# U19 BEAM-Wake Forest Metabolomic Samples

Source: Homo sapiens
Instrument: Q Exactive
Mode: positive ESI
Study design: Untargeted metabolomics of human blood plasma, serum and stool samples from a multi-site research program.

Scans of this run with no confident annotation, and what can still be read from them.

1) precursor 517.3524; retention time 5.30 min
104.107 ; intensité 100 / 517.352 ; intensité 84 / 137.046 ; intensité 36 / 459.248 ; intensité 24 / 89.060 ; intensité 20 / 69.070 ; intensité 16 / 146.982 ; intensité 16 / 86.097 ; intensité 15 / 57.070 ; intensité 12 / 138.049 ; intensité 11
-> Small ions: 137.046 C5H5N4O+, 104.107 C5H14NO+, 89.060 C4H9O2+, 86.097 C5H12N+, 69.070 C5H9+, 57.070 C4H9+. Commonly read as 104.107 (choline), 89.060 (polyethylene glycol unit), though other structures fit. Formula: undetermined. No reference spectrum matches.

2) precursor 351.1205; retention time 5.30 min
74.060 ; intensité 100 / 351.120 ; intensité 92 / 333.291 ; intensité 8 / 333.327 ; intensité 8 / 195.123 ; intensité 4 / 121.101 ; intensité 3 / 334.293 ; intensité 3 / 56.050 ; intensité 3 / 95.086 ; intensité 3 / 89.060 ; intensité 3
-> Ion formula C19H20NaO5+; adduct and structure open. Another ion of the same compound would help confirm this.

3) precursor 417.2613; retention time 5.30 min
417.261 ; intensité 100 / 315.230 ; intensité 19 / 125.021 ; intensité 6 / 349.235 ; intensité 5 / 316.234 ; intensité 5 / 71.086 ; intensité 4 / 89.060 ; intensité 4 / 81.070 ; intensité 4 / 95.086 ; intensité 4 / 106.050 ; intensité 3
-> Tentative composition C23H38NaO5+. Confidence 0.83.
Peak formulas, by exact mass: 417.261 = precursor | 349.235 = C19H34NaO4+ loss of C4H4O | 315.230 = C19H32NaO2+ | 125.021 = C4H6NaO3+ | 95.086 = C7H11+ | 81.070 = C6H9+ | 71.086 = C5H11+

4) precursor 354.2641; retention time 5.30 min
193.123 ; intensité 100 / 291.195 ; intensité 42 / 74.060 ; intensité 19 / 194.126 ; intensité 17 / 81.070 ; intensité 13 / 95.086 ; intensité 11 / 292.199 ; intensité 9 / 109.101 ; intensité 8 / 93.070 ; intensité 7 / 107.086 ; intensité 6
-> Ion C20H36NO4+, likely [M+NH4]+ of C20H32O4; structure open. Confidence 0.89.
Peak formulas, by exact mass: 291.195 = C18H27O3+ loss of C2H9NO | 193.123 = C12H17O2+ | 109.101 = C8H13+ | 107.086 = C8H11+ | 95.086 = C7H11+ | 93.070 = C7H9+ | 81.070 = C6H9+

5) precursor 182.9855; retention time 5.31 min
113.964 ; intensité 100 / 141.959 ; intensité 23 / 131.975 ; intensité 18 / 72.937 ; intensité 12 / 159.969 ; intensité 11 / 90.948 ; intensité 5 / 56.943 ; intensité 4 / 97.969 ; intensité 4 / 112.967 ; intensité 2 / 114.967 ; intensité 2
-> Likely inorganic or metal-containing ion. Confidence 0.80.

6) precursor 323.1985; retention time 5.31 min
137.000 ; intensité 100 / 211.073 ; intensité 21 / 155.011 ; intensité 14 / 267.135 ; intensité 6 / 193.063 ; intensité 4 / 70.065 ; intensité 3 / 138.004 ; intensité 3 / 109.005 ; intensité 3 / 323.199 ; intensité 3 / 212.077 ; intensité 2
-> Likely butyl 3-dibutoxyphosphorylpropanoate, CCCCOC(=O)CCP(=O)(OCCCC)OCCCC (C15H31O5P, [M+H]+). Confidence 0.73.
Peak formulas, by exact mass: 323.199 = precursor | 267.135 = C11H24O5P+ loss of C4H8 | 211.073 = C7H16O5P+ | 155.011 = C3H8O5P+ | 137.000 = C3H6O4P+
Possible structures for C15H31O5P [M+H]+ (probability): butyl 3-dibutoxyphosphorylpropanoate, CCCCOC(=O)CCP(=O)(OCCCC)OCCCC: 0.73 | none of these: 0.27

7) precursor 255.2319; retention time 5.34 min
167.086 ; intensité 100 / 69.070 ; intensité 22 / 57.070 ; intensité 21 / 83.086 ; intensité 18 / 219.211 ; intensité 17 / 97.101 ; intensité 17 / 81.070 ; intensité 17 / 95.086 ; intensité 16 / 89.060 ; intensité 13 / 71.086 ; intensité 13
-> Ion formula C16H31O2+; adduct and structure open. Confidence 1.00.
Peak formulas, by exact mass: 219.211 = C16H27+ loss of 2 H2O | 97.101 = C7H13+ | 95.086 = C7H11+ | 83.086 = C6H11+ | 81.070 = C6H9+ | 71.086 = C5H11+ | 69.070 = C5H9+ | 57.070 = C4H9+

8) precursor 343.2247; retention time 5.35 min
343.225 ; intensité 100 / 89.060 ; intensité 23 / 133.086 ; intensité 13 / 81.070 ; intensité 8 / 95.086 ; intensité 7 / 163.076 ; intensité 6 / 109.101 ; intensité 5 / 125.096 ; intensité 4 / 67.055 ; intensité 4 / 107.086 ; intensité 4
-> Ion C20H32NaO3+, likely [M+Na]+ of C20H32O3; structure open. Confidence 0.70.
Peak formulas, by exact mass: 343.225 = precursor | 163.076 = C10H11O2+ | 125.096 = C8H13O+ | 109.101 = C8H13+ | 107.086 = C8H11+ | 95.086 = C7H11+ | 81.070 = C6H9+ | 67.055 = C5H7+

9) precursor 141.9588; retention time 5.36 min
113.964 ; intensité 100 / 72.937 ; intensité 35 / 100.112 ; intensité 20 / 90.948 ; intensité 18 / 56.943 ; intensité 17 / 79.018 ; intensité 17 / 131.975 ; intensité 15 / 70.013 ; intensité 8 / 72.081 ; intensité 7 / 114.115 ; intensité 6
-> Likely inorganic or metal-containing ion. Confidence 0.80.

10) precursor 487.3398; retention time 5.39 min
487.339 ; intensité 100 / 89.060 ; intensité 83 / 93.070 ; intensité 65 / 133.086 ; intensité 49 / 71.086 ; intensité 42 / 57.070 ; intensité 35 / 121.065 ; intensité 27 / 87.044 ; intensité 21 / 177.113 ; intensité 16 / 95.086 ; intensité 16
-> Small ions: 133.086 C6H13O3+, 121.065 C8H9O+, 95.086 C7H11+, 93.070 C7H9+, 89.060 C4H9O2+, 87.044 C4H7O2+, 71.086 C5H11+, 57.070 C4H9+. Commonly read as 133.086 (polyethylene glycol unit), 89.060 (polyethylene glycol unit), though other structures fit. Formula: undetermined. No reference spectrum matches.

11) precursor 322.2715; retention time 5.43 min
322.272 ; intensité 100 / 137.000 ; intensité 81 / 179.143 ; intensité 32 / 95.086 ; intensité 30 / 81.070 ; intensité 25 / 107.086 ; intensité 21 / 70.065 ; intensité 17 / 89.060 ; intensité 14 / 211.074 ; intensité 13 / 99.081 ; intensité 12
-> Tentative composition C18H37NNaO2+. Another ion of the same compound would help confirm this. Confidence 0.82.
Peak formulas, by exact mass: 322.272 = precursor | 107.086 = C8H11+ | 99.081 = C6H11O+ | 95.086 = C7H11+ | 81.070 = C6H9+ | 70.065 = C4H8N+

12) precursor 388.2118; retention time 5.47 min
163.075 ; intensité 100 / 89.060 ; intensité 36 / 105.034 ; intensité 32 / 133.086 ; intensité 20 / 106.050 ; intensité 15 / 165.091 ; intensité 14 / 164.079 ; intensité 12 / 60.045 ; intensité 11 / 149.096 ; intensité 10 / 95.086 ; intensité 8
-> Tentative composition C22H30NO5+. Confidence 0.71.
Peak formulas, by exact mass: 165.091 = C10H13O2+ | 163.075 = C10H11O2+ | 149.096 = C10H13O+ | 105.034 = C7H5O+ | 95.086 = C7H11+

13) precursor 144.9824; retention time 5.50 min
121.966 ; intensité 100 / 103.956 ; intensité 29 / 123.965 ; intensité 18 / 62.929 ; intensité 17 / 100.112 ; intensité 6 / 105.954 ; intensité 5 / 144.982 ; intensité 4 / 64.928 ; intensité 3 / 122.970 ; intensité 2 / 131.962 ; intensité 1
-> Likely inorganic or metal-containing ion. Confidence 0.80.

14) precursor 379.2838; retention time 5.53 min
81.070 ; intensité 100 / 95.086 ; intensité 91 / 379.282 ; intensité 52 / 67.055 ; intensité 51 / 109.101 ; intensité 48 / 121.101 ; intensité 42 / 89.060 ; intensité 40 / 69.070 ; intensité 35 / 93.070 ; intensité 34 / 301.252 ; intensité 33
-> Small ions: 121.101 C9H13+, 109.101 C8H13+, 95.086 C7H11+, 93.070 C7H9+, 89.060 C4H9O2+, 81.070 C6H9+, 69.070 C5H9+, 67.055 C5H7+. Commonly read as 89.060 (polyethylene glycol unit), though other structures fit. Formula: undetermined. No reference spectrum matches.

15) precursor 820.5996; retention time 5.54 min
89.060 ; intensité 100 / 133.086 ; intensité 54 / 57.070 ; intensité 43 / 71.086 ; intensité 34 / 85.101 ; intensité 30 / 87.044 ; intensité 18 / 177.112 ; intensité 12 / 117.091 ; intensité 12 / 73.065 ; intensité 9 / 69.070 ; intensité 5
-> Ion C40H86NO15+, likely [M+NH4]+ of C40H82O15; structure open. Confidence 0.88.
Peak formulas, by exact mass: 177.112 = C8H17O4+ | 133.086 = C6H13O3+ | 117.091 = C6H13O2+ | 89.060 = C4H9O2+ | 87.044 = C4H7O2+ | 85.101 = C6H13+ | 73.065 = C4H9O+ | 71.086 = C5H11+ | 69.070 = C5H9+ | 57.070 = C4H9+
Possible structures for C40H82O15 [M+NH4]+ (probability): CCCCCCCCCCCCOCCOCCOCCOCCOCCOCCOCCOCCOCCOCCOCCOCCOCCOCCO: 0.42 | none of these: 0.58
